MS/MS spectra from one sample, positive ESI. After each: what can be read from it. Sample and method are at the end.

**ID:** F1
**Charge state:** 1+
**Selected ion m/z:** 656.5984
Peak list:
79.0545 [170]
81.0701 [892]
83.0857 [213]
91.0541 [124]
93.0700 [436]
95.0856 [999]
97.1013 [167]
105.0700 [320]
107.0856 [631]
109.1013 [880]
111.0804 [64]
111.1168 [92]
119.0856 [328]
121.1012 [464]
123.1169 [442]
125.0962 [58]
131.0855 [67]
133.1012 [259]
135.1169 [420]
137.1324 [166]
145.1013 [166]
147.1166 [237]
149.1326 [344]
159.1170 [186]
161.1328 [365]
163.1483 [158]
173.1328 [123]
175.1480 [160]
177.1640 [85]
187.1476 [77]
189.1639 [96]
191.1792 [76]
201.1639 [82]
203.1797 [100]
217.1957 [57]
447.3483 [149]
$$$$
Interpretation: Ion C43H78NO3+, likely [M+NH4]+ of C43H74O3; structure open. Retention 6.4 min.
Assigned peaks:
- m/z 217.1957 C16H25+
- m/z 203.1797 C15H23+
- m/z 201.1639 C15H21+
- m/z 191.1792 C14H23+
- m/z 189.1639 C14H21+
- m/z 187.1476 C14H19+
- m/z 177.1640 C13H21+
- m/z 175.1480 C13H19+
- m/z 173.1328 C13H17+
- m/z 163.1483 C12H19+
- m/z 161.1328 C12H17+
- m/z 159.1170 C12H15+
- m/z 149.1326 C11H17+
- m/z 147.1166 C11H15+
- m/z 145.1013 C11H13+
- m/z 137.1324 C10H17+
- m/z 135.1169 C10H15+
- m/z 133.1012 C10H13+
- m/z 131.0855 C10H11+
- m/z 125.0962 C8H13O+
- m/z 123.1169 C9H15+
- m/z 121.1012 C9H13+
- m/z 119.0856 C9H11+
- m/z 111.1168 C8H15+
- m/z 111.0804 C7H11O+
- m/z 109.1013 C8H13+
- m/z 107.0856 C8H11+
- m/z 105.0700 C8H9+
- m/z 97.1013 C7H13+
- m/z 95.0856 C7H11+
- m/z 93.0700 C7H9+
- m/z 91.0541 C7H7+
- m/z 83.0857 C6H11+
- m/z 81.0701 C6H9+
- m/z 79.0545 C6H7+

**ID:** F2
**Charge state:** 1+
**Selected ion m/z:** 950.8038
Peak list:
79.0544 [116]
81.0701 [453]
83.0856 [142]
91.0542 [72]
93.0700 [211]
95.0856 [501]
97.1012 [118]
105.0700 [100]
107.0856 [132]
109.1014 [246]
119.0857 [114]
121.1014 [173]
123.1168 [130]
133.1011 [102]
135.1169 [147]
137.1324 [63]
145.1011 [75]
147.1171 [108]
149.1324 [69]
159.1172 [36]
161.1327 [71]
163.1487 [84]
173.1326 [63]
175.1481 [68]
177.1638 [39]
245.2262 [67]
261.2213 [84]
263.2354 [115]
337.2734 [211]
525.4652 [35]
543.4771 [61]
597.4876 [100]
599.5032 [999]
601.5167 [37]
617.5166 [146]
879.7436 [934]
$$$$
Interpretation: Ion formula probably C57H108NO9+. Retention 6.4 min.
Assigned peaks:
- m/z 879.7436 C57H99O6+
- m/z 617.5166 C39H69O5+
- m/z 543.4771 C36H63O3+
- m/z 337.2734 C21H37O3+
- m/z 263.2354 C18H31O+
- m/z 261.2213 C18H29O+
- m/z 245.2262 C18H29+
- m/z 175.1481 C13H19+
- m/z 173.1326 C13H17+
- m/z 163.1487 C12H19+
- m/z 161.1327 C12H17+
- m/z 149.1324 C11H17+
- m/z 147.1171 C11H15+
- m/z 145.1011 C11H13+
- m/z 137.1324 C10H17+
- m/z 135.1169 C10H15+
- m/z 133.1011 C10H13+
- m/z 123.1168 C9H15+
- m/z 121.1014 C9H13+
- m/z 119.0857 C9H11+
- m/z 109.1014 C8H13+
- m/z 107.0856 C8H11+
- m/z 105.0700 C8H9+
- m/z 97.1012 C7H13+
- m/z 95.0856 C7H11+
- m/z 93.0700 C7H9+
- m/z 91.0542 C7H7+
- m/z 83.0856 C6H11+
- m/z 81.0701 C6H9+
- m/z 79.0544 C6H7+

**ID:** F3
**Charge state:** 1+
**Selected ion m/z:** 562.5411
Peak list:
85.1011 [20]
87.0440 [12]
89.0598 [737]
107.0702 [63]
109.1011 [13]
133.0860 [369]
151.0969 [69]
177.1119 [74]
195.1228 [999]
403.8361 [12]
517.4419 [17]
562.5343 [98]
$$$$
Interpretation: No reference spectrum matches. No formula scored well. Small ions: 107.0702 C4H11O3+, 89.0598 C4H9O2+. Retention 6.4 min.

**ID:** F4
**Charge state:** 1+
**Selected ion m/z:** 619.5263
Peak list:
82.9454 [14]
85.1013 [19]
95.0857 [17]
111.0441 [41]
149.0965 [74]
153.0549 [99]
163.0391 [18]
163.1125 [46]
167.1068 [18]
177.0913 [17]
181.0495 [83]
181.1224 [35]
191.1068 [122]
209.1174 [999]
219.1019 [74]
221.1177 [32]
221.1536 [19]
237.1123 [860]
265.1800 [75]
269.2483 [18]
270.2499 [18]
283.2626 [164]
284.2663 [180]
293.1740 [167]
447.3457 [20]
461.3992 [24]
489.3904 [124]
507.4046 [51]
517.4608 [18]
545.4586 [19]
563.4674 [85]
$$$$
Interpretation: Ion formula probably C39H71O5+. Another ion of the same compound would help confirm this. Retention 6.5 min.
Assigned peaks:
- m/z 563.4674 C35H63O5+
- m/z 507.4046 C31H55O5+
- m/z 489.3904 C31H53O4+
- m/z 293.1740 C17H25O4+
- m/z 283.2626 C18H35O2+
- m/z 265.1800 C16H25O3+
- m/z 237.1123 C13H17O4+
- m/z 219.1019 C13H15O3+
- m/z 209.1174 C12H17O3+
- m/z 191.1068 C12H15O2+
- m/z 181.0495 C9H9O4+
- m/z 163.1125 C11H15O+
- m/z 153.0549 C8H9O3+
- m/z 149.0965 C10H13O+
- m/z 111.0441 C6H7O2+

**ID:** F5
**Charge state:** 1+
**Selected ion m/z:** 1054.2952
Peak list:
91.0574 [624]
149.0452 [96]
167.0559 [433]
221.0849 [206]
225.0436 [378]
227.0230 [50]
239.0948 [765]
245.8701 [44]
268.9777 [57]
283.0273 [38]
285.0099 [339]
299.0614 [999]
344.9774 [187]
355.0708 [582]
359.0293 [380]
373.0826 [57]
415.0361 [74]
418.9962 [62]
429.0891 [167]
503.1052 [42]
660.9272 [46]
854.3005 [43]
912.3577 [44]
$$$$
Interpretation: Likely siloxane background ion. Retention 6.5 min.

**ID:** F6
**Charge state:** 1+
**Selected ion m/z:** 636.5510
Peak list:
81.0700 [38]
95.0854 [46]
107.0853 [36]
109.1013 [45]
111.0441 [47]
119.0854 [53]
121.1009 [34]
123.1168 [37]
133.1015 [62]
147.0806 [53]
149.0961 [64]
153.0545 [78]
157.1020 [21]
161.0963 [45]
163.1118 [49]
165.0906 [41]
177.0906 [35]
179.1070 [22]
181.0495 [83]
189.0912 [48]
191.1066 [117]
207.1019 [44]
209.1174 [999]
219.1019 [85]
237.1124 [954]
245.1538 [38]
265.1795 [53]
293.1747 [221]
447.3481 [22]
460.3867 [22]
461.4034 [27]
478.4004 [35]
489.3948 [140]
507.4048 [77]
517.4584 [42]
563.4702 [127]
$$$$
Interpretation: Ion C39H74NO5+, likely [M+NH4]+ of C39H70O5; structure open. Retention 6.5 min.
Assigned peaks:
- m/z 563.4702 C35H63O5+
- m/z 517.4584 C34H61O3+
- m/z 507.4048 C31H55O5+
- m/z 293.1747 C17H25O4+
- m/z 265.1795 C16H25O3+
- m/z 237.1124 C13H17O4+
- m/z 219.1019 C13H15O3+
- m/z 209.1174 C12H17O3+
- m/z 207.1019 C12H15O3+
- m/z 191.1066 C12H15O2+
- m/z 189.0912 C12H13O2+
- m/z 181.0495 C9H9O4+
- m/z 165.0906 C10H13O2+
- m/z 163.1118 C11H15O+
- m/z 161.0963 C11H13O+
- m/z 153.0545 C8H9O3+
- m/z 149.0961 C10H13O+
- m/z 147.0806 C10H11O+
- m/z 133.1015 C10H13+
- m/z 119.0854 C9H11+
- m/z 111.0441 C6H7O2+
- m/z 109.1013 C8H13+
- m/z 95.0854 C7H11+

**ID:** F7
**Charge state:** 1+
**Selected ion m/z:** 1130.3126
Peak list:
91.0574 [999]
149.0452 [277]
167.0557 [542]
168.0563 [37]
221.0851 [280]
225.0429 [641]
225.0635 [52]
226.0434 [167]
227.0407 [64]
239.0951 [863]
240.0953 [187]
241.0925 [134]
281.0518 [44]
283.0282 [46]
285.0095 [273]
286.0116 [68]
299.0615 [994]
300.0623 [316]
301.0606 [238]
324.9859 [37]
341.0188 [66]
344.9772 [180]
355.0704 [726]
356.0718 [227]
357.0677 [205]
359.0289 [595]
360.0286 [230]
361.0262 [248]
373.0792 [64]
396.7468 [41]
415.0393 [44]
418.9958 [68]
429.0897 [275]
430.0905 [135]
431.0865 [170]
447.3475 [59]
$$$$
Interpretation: Likely siloxane background ion. Retention 6.6 min.

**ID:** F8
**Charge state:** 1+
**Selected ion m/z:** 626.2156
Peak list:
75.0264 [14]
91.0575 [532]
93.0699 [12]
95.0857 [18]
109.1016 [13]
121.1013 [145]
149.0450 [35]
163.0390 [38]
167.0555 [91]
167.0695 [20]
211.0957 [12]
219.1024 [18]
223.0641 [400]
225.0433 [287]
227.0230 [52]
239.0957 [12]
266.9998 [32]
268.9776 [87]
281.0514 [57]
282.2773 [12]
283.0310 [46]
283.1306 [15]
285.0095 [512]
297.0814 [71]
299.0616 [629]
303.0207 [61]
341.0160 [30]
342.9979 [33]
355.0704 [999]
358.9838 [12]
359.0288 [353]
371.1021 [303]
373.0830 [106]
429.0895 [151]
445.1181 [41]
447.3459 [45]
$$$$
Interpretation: Likely siloxane background ion. Retention 6.6 min.

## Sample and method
Mass spectrometer: Q-Exactive
Study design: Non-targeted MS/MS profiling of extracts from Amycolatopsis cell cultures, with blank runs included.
Run type: blank
Method: Q-Exactive LC-MS/MS
Data set: Amycolatopsis Extracts
